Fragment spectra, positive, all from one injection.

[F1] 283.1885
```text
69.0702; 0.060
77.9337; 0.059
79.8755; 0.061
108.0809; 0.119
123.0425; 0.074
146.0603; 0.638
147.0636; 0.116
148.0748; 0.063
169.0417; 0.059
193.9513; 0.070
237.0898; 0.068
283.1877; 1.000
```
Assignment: Low-mass fragments fit 108.0809 C7H10N+, 69.0702 C5H9+. Retention 232 s.

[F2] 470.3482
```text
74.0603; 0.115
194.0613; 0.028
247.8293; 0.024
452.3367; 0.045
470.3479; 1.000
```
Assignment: Tentative composition C26H48NO6+. Retention 250 s.
Fragment ions: 74.0603 = C3H8NO+ | 452.3367 = C26H46NO5+ (H2O lost) | 470.3479 = C26H48NO6+ precursor
Ranked candidates for C26H47NO6 [M+H]+: CC=CCCCCCCCC[N+](CCCCC(=O)[O-])(CCCCC(=O)O)CCCCC(=O)O: 0.07 | CCCCCCC=CCCC[N+](CCCCC(=O)[O-])(CCCCC(=O)O)CCCCC(=O)O: 0.03 | not listed: 0.90

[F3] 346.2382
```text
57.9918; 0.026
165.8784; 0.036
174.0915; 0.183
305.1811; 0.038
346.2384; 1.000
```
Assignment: Tentative composition C21H32NO3+. Retention 240 s.
Fragment ions: 57.9918 = CNO2+ | 174.0915 = C11H12NO+ (C10H20O2 lost) | 346.2384 = C21H32NO3+ precursor

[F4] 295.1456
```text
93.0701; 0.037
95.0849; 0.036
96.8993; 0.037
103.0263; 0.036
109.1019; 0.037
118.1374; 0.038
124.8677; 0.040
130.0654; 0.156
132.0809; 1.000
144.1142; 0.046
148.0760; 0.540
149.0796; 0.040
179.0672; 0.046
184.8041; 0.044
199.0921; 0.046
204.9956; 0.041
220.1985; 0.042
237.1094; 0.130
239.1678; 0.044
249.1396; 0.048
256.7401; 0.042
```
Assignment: Tentative composition C18H19N2O2+. Retention 280 s.
Fragment ions: 130.0654 = C9H8N+ (C9H11NO2 lost) | 132.0809 = C9H10N+ (C9H9NO2 lost) | 148.0760 = C9H10NO+ (C9H9NO lost) | 249.1396 = C17H17N2+ (CH2O2 lost)

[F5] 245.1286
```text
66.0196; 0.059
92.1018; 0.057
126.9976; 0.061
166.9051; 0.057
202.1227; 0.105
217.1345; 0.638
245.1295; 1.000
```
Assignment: C14H17N2O2+; most likely C14H16N2O2 as [M+H]+. No structure assigned. Retention 243 s.
Fragment ions: 202.1227 = C13H16NO+ (HNCO lost) | 217.1345 = C13H17N2O+ (CO lost) | 245.1295 = C14H17N2O2+ precursor

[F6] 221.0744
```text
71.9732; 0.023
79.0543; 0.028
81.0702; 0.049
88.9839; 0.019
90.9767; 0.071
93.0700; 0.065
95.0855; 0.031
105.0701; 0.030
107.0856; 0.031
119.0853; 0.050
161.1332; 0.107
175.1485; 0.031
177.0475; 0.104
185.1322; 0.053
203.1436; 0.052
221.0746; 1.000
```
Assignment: Tentative composition C11H13N2OS+. Retention 233 s.
Fragment ions: 79.0543 = C6H7+ (C5H6N2OS lost) | 81.0702 = C6H9+ (C5H4N2OS lost) | 93.0700 = C7H9+ (C4H4N2OS lost) | 95.0855 = C7H11+ (C4H2N2OS lost) | 105.0701 = C8H9+ (C3H4N2OS lost) | 107.0856 = C8H11+ (C3H2N2OS lost) | 119.0853 = C9H11+ (C2H2N2OS lost) | 177.0475 = C9H9N2S+ (C2H4O lost) | 221.0746 = C11H13N2OS+ precursor

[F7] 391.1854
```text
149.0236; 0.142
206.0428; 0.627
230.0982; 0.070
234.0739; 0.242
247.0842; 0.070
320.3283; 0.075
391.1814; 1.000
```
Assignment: Candidate ion formulas, none certain: C16H33NaO7P+ (67% of fragment height). Retention 210 s.

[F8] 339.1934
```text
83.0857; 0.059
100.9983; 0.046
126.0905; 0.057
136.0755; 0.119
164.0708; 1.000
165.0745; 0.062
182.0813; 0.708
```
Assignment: Low-mass fragments fit 136.0755 C8H10NO+, 83.0857 C6H11+. Retention 200 s.

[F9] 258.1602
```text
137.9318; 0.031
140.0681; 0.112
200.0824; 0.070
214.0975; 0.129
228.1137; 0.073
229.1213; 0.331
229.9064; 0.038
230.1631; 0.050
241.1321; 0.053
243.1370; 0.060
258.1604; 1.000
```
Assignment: C15H20N3O+; most likely C15H19N3O as [M+H]+. No structure assigned. Retention 197 s.
Fragment ions: 200.0824 = C11H10N3O+ (C4H10 lost) | 214.0975 = C12H12N3O+ (C3H8 lost) | 228.1137 = C13H14N3O+ (C2H6 lost) | 229.1213 = C13H15N3O+• | 243.1370 = C14H17N3O+• | 258.1604 = C15H20N3O+ precursor

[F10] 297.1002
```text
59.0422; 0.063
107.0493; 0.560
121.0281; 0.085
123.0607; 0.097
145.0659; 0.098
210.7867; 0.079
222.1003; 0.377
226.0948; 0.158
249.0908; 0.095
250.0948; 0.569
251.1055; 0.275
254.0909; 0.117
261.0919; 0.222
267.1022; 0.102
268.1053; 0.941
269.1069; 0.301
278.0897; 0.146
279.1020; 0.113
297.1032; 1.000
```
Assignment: Low-mass fragments fit 121.0281 C7H5O2+, 107.0493 C7H7O+. Retention 206 s.

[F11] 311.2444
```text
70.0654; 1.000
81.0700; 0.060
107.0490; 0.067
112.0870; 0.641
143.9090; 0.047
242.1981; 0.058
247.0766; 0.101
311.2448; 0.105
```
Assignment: Candidate ion formulas, none certain: C16H31N4O2+ (75% of fragment height). Top candidate: [M+H]+ of C16H30N4O2. Assuming C16H31N4O2+: fragment formulas: 112.0870 C5H10N3+, 107.0490 C7H7O+, 81.0700 C6H9+, 70.0654 C4H8N+. Retention 220 s.

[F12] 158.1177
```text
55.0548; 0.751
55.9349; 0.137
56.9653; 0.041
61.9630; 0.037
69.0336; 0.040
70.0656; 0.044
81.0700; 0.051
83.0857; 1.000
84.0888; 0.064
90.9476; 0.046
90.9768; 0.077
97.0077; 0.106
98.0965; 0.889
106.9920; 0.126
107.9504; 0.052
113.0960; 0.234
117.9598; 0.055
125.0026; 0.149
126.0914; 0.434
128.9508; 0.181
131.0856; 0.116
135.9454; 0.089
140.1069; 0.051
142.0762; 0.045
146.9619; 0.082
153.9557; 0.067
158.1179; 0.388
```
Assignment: C8H16NO2+; most likely C8H15NO2 as [M+H]+. No structure assigned. Retention 160 s.
Fragment ions: 55.0548 = C4H7+ (C4H9NO2 lost) | 69.0336 = C4H5O+ (C4H11NO lost) | 70.0656 = C4H8N+ (C4H8O2 lost) | 81.0700 = C6H9+ (C2H7NO2 lost) | 83.0857 = C6H11+ (C2H5NO2 lost) | 98.0965 = C6H12N+ (C2H4O2 lost) | 113.0960 = C7H13O+ (CH3NO lost) | 126.0914 = C7H12NO+ (CH4O lost) | 140.1069 = C8H14NO+ (H2O lost) | 158.1179 = C8H16NO2+ precursor

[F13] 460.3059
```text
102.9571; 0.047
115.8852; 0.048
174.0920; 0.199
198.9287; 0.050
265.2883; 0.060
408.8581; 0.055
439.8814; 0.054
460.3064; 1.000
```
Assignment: Tentative composition C27H42NO5+. Retention 266 s.
Fragment ions: 174.0920 = C11H12NO+ | 265.2883 = C19H37+ (C8H5NO5 lost) | 460.3064 = C27H42NO5+ precursor

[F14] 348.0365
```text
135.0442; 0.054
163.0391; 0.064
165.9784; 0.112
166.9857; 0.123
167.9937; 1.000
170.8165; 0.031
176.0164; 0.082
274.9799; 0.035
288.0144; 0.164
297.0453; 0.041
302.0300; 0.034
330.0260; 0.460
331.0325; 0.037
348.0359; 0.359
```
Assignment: Precursor loses H2O to 330.0260, C2H4O2 to 288.0144. Candidate ion formulas, none certain: C16H14NO4S2+ (80% of fragment height). Retention 253 s.

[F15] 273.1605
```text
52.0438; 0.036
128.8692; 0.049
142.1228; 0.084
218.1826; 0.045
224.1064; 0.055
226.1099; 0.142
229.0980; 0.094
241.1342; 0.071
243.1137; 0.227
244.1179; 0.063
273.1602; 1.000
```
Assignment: Precursor loses CH4O to 241.1342. Candidate ion formulas, none certain: C16H21N2O2+ (61% of fragment height). Retention 254 s.

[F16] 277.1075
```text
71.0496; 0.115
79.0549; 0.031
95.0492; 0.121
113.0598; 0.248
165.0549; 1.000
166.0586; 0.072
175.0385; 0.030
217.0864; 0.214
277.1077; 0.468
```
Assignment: C15H17O5+; most likely C15H16O5 as [M+H]+. No structure assigned. Retention 238 s.
Fragment ions: 71.0496 = C4H7O+ | 95.0492 = C6H7O+ (C9H10O4 lost) | 113.0598 = C6H9O2+ (C9H8O3 lost) | 165.0549 = C9H9O3+ (C6H8O2 lost) | 217.0864 = C13H13O3+ (C2H4O2 lost) | 277.1077 = C15H17O5+ precursor

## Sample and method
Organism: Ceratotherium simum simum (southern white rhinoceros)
Instrument: Q Exactive
Preparation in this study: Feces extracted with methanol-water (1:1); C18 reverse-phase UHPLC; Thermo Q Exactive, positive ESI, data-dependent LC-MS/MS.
Extract: methanol-water (1:1)
Sex: female
Health: healthy
Material: feces
Method: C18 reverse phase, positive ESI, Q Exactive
Data set: SD Zoo - Rhino fecal samples 2019
Tags: Rhino, fecal
MassIVE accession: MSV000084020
